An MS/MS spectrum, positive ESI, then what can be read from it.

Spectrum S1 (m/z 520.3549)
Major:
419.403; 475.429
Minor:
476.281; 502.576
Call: Best ion formula, uncertain: C30H51NO4P+. A better scan would help confirm this. Some main peaks are unassigned, so the spectrum may be mixed. Eluted at 19.6 min.

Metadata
Organism or sample type: Homo sapiens
Instrument: LTQ Orbitrap Velos
Study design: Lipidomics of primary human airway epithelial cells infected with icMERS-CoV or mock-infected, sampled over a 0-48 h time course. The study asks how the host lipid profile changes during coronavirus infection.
Sample metadata: time: 48 h; material: primary human airway epithelial cells; method: lipidomics LC-MS/MS positive mode, HSS T3 column, LTQ Orbitrap Velos; treatment: icMERS-CoV infection
Project: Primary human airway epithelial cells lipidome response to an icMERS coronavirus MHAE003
